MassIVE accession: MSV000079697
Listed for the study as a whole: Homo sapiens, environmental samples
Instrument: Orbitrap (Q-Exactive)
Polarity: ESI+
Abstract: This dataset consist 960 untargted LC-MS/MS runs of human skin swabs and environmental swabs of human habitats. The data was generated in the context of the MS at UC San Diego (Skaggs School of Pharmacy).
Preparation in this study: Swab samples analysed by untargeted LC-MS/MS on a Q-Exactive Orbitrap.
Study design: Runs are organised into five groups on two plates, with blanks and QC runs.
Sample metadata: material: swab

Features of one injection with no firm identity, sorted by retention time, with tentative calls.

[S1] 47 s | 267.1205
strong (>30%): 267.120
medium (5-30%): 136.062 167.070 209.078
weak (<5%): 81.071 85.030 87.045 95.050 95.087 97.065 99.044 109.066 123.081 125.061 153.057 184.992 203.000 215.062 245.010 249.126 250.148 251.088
Best ion formula, uncertain: C12H20NaO5+. A better scan would help confirm this.

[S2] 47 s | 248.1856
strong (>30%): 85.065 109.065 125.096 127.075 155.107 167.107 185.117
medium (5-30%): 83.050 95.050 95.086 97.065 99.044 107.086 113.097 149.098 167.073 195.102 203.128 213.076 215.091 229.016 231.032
Neutral losses: C2H7N to 203.128. Fragment formulas: 185.117 C10H17O3+, 167.107 C10H15O2+, 155.107 C9H15O2+, 109.065 C7H9O+. Likely formula C12H22O4 ([M+NH4]+, ion C12H26NO4+). Confidence 0.80.

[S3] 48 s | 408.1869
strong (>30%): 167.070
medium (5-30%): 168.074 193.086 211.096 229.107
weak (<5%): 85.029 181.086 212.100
Main product ions: 229.107 C11H17O5+, 211.096 C11H15O4+, 193.086 C11H13O3+, 167.070 C9H11O3+. [M+NH4]+ of C17H26O10; a weak lead is COc1cc(CC(O)CO)cc(OC)c1OC1OC(CO)C(O)C(O)C1O or something close to it. Confidence 0.53.
Structure candidates for C17H26O10 [M+NH4]+, most likely first: 53% COc1cc(CC(O)CO)cc(OC)c1OC1OC(CO)C(O)C(O)C1O; 10% Todatriol glucoside, COc1cc(CC(O)COC2OC(CO)C(O)C(O)C2O)cc(O)c1OC; 6% COc1cc(CC(O)COC2OC(CO)C(O)C(O)C2O)cc(OC)c1O; 31% not listed

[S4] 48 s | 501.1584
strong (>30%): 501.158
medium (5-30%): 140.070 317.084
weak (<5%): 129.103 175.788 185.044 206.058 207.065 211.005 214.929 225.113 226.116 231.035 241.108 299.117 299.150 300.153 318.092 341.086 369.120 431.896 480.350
Fragment formulas: 317.084 C11H18NaO9+, 225.113 C12H17O4+. Likely formula C20H30O13 ([M+Na]+, ion C20H30NaO13+). Confidence 0.90.

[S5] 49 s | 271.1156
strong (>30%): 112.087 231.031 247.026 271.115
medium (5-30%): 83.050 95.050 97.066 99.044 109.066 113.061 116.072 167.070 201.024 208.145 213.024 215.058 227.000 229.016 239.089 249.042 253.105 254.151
Neutral losses: H2O to 253.105, CH4O to 239.089. By mass alone: 112.087 C5H10N3+, 99.044 C5H7O2+, 95.050 C6H7O+.

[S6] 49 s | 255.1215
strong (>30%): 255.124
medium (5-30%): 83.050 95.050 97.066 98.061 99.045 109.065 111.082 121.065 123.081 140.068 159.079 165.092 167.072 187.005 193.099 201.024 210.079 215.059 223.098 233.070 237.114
By mass alone: 99.045 C5H7O2+, 98.061 C5H8NO+, 95.050 C6H7O+.

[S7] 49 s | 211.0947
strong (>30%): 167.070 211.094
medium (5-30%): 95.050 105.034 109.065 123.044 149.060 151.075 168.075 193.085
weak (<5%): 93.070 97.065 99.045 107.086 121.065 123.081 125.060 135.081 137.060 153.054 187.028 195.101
Best ion formula, uncertain: C9H16NaO4+. A better scan would help confirm this.

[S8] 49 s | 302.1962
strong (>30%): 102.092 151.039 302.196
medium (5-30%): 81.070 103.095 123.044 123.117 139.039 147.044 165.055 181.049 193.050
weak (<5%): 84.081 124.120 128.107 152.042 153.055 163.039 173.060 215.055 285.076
Assigned ions: 151.039 C8H7O3+, 123.117 C9H15+, 102.092 C5H12NO+. Likely CC1(C)CC(OC(=O)CCC(=O)O)CC(C)(C)N1CCO (C15H27NO5, [M+H]+). Confidence 0.71.
Structure candidates for C15H27NO5 [M+H]+, most likely first: 71% CC1(C)CC(OC(=O)CCC(=O)O)CC(C)(C)N1CCO; 29% not listed

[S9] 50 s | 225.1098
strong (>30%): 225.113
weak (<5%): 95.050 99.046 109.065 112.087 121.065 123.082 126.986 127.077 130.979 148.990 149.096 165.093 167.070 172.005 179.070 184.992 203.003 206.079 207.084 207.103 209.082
By mass alone: 112.087 C5H10N3+.

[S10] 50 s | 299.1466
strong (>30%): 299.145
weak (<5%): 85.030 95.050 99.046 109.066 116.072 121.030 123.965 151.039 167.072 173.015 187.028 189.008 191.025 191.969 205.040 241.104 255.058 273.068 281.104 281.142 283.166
Best ion formula, uncertain: C13H24NaO6+. A better scan would help confirm this.

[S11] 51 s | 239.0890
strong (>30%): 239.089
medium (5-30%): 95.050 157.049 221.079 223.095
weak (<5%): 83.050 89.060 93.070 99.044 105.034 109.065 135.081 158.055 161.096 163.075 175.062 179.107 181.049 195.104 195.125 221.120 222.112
Neutral losses: H2O to 221.079. Best ion formula, uncertain: C10H16NaO5+. A better scan would help confirm this.

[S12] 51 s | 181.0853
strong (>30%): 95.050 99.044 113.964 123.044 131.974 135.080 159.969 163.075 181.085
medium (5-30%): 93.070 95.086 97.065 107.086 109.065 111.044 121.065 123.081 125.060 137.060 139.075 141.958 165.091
Neutral losses: H2O to 163.075, C2H2O to 139.075, C2H4O2 to 121.065, C2H2O3 to 107.086. Main product ions: 163.075 C10H11O2+, 139.075 C8H11O2+, 123.044 C7H7O2+, 121.065 C8H9O+, 99.044 C5H7O2+, 95.050 C6H7O+. Best ion formula, uncertain: C10H13O3+. Confidence 0.67.

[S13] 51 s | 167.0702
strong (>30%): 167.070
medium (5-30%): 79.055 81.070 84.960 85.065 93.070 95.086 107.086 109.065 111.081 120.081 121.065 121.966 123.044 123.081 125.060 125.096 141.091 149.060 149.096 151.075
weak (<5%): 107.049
Neutral losses: C2H2O to 125.060, CH2O2 to 121.065, C2H2O3 to 93.070, C3H2O3 to 81.070. By mass alone: 109.065 C7H9O+, 107.086 C8H11+, 81.070 C6H9+.

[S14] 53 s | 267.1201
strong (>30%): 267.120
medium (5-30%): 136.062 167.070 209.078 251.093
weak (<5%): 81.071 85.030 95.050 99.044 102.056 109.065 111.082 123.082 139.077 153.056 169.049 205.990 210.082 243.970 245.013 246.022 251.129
Likely formula C12H20O5 ([M+Na]+, ion C12H20NaO5+). A better scan would help confirm this. Confidence 0.72.

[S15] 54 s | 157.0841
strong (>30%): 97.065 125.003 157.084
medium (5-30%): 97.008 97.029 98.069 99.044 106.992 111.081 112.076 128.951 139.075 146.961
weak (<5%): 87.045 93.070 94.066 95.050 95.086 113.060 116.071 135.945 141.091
Best ion formula, uncertain: C6H14NaO3+. This spectrum alone may not be enough to confirm it.

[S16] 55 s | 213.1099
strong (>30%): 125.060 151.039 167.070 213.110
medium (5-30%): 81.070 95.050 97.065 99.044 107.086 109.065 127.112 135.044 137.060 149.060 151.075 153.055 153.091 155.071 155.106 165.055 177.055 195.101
Neutral losses: H2O to 195.101. Best ion formula, uncertain: C9H18NaO4+. This spectrum alone may not be enough to confirm it.

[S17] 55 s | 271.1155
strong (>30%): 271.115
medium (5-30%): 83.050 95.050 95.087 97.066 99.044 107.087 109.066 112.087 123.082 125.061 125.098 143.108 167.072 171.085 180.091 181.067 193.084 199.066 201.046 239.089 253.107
Neutral losses: CH4O to 239.089. By mass alone: 112.087 C5H10N3+, 99.044 C5H7O2+, 95.050 C6H7O+.

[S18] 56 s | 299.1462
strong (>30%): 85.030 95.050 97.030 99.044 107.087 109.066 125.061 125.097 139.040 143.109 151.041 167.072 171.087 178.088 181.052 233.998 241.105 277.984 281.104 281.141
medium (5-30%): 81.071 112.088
By mass alone: 171.087 C6H11N4O2+, 99.044 C5H7O2+.

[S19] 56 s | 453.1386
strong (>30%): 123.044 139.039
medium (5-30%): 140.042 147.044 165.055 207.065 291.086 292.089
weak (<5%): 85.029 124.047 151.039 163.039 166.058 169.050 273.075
Neutral losses: C6H10O5 to 291.086. Fragments: 291.086 C15H15O6+, 139.039 C7H7O3+, 123.044 C7H7O2+. [M+H]+ of C21H24O11; a weak lead is Catechin 7-O-glucopyranoside, OCC1OC(Oc2cc(O)c3c(c2)OC(c2ccc(O)c(O)c2)C(O)C3)C(O)C(O)C1O or something close to it. Likely class: Flavonoids. Confidence 0.50.
Structure candidates for C21H24O11 [M+H]+, most likely first: 50% Catechin 7-O-glucopyranoside, OCC1OC(Oc2cc(O)c3c(c2)OC(c2ccc(O)c(O)c2)C(O)C3)C(O)C(O)C1O; 17% Catechin-5-O-glucoside, OCC1OC(Oc2cc(O)cc3c2CC(O)C(c2ccc(O)c(O)c2)O3)C(O)C(O)C1O; 7% Catechin 4'-O-glucopyranoside, OCC1OC(Oc2ccc(C3Oc4cc(O)cc(O)c4CC3O)cc2O)C(O)C(O)C1O; 5% Catechin 3'-glucoside, OCC1OC(Oc2cc(C3Oc4cc(O)cc(O)c4CC3O)ccc2O)C(O)C(O)C1O; 21% not listed

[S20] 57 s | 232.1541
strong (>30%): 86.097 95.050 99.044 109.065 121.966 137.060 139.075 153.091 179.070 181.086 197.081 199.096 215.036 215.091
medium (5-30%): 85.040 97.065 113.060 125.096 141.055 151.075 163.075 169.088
Neutral losses: C6H10O4 to 86.097. Assigned ions: 139.075 C8H11O2+, 137.060 C8H9O2+, 109.065 C7H9O+, 99.044 C5H7O2+, 97.065 C6H9O+, 95.050 C6H7O+. Best ion formula, uncertain: C11H22NO4+.

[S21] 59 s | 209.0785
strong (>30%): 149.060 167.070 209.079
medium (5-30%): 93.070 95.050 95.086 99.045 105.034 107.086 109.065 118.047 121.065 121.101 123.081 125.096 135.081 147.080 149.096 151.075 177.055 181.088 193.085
Likely formula C9H14O4 ([M+Na]+, ion C9H14NaO4+). A better scan would help confirm this. Confidence 0.79.

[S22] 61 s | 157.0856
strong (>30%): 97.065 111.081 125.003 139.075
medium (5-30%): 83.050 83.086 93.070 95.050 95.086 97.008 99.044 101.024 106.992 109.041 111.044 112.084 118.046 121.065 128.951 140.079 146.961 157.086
Neutral losses: H2O to 139.075, CH2O2 to 111.081, C2H6O to 111.044, C2H4O2 to 97.065. Assigned ions: 139.075 C8H11O2+, 111.081 C7H11O+, 97.065 C6H9O+. Likely formula C8H12O3 ([M+H]+, ion C8H13O3+). Confidence 0.87.
